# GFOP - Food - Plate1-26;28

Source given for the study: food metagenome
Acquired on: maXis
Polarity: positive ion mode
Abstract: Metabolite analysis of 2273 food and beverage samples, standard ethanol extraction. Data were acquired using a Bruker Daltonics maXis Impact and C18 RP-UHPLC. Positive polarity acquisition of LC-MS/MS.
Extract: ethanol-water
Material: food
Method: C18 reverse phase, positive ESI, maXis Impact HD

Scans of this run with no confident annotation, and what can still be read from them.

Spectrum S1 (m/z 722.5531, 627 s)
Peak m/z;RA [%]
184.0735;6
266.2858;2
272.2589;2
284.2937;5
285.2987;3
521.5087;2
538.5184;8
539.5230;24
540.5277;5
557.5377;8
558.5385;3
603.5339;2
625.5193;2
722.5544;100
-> Best ion formula, uncertain: C40H77NNaO8+. Another ion of the same compound would help confirm this.

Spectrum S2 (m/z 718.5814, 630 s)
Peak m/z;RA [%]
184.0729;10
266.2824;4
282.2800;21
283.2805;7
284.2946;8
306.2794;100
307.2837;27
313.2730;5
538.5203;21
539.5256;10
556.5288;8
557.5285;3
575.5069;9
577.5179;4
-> Tentatively the lipid HexCer 34:0;O3 (C40H79NO9, [M+H]+). A better scan would help confirm this.
Peak formulas, by exact mass: 282.2800 = C18H36NO+ | 284.2946 = C18H38NO+ | 306.2794 = C20H36NO+ | 538.5203 = C34H68NO3+ loss of C6H12O6

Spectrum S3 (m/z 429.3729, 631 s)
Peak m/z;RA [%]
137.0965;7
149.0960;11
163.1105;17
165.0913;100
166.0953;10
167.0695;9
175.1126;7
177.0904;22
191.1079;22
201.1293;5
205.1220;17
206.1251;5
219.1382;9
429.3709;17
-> Best ion formula, uncertain: C29H49O2+.
Peak formulas, by exact mass: 137.0965 = C9H13O+ | 149.0960 = C10H13O+ | 165.0913 = C10H13O2+ | 175.1126 = C12H15O+ | 177.0904 = C11H13O2+ | 191.1079 = C12H15O2+ | 205.1220 = C13H17O2+ | 219.1382 = C14H19O2+ | 429.3709 = C29H49O2+ (precursor)
Chance of each structure: Cc1c(C)c2c(c(C)c1O)C=CC(C)(CCCC(C)CCCC(C)CCCC(C)C)O2 as [M+H]+: 0.30 | Tocopherylquinone, CC1=C(C)C(=O)C(CCC(C)(O)CCCC(C)CCCC(C)CCCC(C)C)=C(C)C1=O as [M+H-H2O]+: 0.07 | something else: 0.63

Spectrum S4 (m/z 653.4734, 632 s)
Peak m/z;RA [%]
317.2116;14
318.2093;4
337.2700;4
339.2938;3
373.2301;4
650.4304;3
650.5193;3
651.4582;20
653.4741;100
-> Best ion formula, uncertain: C39H66NaO6+. A better scan would help confirm this.

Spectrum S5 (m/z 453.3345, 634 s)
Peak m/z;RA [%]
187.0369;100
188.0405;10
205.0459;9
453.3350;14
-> Best ion formula, uncertain: C28H46NaO3+.
Peak formulas, by exact mass: 187.0369 = C9H8NaO3+ | 453.3350 = C28H46NaO3+ (precursor)
Chance of each structure for C28H46O3 [M+Na]+: Cc1c(O)cc2c(c1C=O)OC(C)(CCCC(C)CCCC(C)CCCC(C)C)CC2: 0.11 | Cc1cc(O)c(C=O)c2c1OC(C)(CCCC(C)CCCC(C)CCCC(C)C)CC2: 0.10 | CC(=O)c1c(O)ccc2c1OC(C)(CCCC(C)CCCC(C)CCCC(C)C)CC2: 0.06 | CC(=O)c1cc2c(cc1O)OC(C)(CCCC(C)CCCC(C)CCCC(C)C)CC2: 0.04 | something else: 0.69

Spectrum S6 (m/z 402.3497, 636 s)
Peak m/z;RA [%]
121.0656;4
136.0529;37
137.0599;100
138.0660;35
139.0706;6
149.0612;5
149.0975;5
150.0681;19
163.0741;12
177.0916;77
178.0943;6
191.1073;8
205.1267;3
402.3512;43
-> Candidate ion formulas, none certain: C23H49NO2P+ (59% of fragment height).

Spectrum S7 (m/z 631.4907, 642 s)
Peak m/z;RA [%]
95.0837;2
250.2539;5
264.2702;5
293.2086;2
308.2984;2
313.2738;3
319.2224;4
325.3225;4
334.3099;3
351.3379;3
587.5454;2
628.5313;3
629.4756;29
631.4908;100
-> Composition C37H68NaO6+; not identified further. A better scan would help confirm this.

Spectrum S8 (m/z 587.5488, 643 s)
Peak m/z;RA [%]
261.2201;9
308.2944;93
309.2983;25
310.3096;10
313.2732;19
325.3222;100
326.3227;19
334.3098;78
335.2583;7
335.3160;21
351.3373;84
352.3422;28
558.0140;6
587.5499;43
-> Likely formula C38H70N2O2 ([M+H]+, ion C38H71N2O2+).
Peak formulas, by exact mass: 308.2944 = C20H38NO+ | 325.3222 = C20H41N2O+ | 351.3373 = C22H43N2O+ | 587.5499 = C38H71N2O2+ (precursor)
Chance of each structure for C38H70N2O2 [M+H]+: CCCCCC=CCC=CCCCCCCCC(=O)NCCCCNC(=O)CCCCCCCC=CCCCCCC (in silico): 0.16 | something else: 0.84

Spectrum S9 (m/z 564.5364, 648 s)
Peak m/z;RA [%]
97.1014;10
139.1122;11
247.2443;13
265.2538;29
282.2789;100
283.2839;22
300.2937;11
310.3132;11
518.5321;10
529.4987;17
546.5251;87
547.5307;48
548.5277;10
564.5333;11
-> Probably Cer 36:2;O2, C36H69NO3, as [M+H]+.
Peak formulas, by exact mass: 97.1014 = C7H13+ | 139.1122 = C9H15O+ | 265.2538 = C18H33O+ | 282.2789 = C18H36NO+ | 518.5321 = C35H68NO+ loss of CH2O2 | 529.4987 = C36H65O2+ loss of H2O + NH3 | 546.5251 = C36H68NO2+ loss of H2O | 564.5333 = C36H70NO3+ (precursor)

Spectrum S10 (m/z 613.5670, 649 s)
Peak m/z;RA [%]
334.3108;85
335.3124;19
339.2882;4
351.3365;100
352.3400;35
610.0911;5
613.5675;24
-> Best ion formula, uncertain: C40H73N2O2+. Another ion of the same compound would help confirm this.
Peak formulas, by exact mass: 334.3108 = C22H40NO+ | 351.3365 = C22H43N2O+ | 613.5675 = C40H73N2O2+ (precursor)

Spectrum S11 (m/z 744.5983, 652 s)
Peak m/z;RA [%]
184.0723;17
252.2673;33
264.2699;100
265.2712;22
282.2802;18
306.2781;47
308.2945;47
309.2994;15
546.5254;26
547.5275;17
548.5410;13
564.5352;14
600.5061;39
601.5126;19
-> Tentatively the lipid HexCer 36:1;O3 (C42H81NO9, [M+H]+).

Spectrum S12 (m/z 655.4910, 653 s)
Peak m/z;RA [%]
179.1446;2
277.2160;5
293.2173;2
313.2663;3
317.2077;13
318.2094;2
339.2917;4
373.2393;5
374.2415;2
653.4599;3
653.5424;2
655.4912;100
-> Best ion formula, uncertain: C39H68NaO6+. A better scan would help confirm this.

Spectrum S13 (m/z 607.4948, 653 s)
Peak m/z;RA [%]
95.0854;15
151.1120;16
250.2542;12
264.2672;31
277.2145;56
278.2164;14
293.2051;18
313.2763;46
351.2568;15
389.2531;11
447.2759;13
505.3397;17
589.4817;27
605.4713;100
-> Best ion formula, uncertain: C37H67O6+. Another ion of the same compound would help confirm this.

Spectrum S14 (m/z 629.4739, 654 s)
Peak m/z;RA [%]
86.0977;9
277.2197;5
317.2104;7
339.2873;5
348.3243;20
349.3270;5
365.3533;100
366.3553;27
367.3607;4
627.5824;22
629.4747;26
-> Best ion formula, uncertain: C37H66NaO6+. A better scan would help confirm this. Some main peaks are unassigned, so the spectrum may be mixed.

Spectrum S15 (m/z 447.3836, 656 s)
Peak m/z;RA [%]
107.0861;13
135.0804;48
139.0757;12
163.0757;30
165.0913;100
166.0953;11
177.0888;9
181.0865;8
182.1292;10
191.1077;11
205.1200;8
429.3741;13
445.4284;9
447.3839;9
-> Likely formula C29H50O3 ([M+H]+, ion C29H51O3+). Class: Prenol lipids.
Peak formulas, by exact mass: 107.0861 = C8H11+ | 135.0804 = C9H11O+ | 139.0757 = C8H11O2+ | 163.0757 = C10H11O2+ | 165.0913 = C10H13O2+ | 181.0865 = C10H13O3+ | 191.1077 = C12H15O2+ | 429.3741 = C29H49O2+ loss of H2O | 447.3839 = C29H51O3+ (precursor)
Chance of each structure for C29H50O3 [M+H]+: Tocopherylquinone, CC1=C(C)C(=O)C(CCC(C)(O)CCCC(C)CCCC(C)CCCC(C)C)=C(C)C1=O: 0.50 | CC1=C(C)C(=O)C2(CCC(C)CCCC(C)CCCC(C)CCCC(C)C)OC2(C)C1=O: 0.06 | CC1=C(C)C2=C(CCC(C)(CCCC(C)CCCC(C)CCCC(C)C)O2)C(C)(O)C1=O: 0.06 | Cc1c(O)c(C)c2c(c1CO)OC(C)(CCCC(C)CCCC(C)CCCC(C)C)CC2: 0.05 | CC1=C(C)C(C)(O)C(=O)C2=C1OC(C)(CCCC(C)CCCC(C)CCCC(C)C)CC2: 0.04 | something else: 0.29
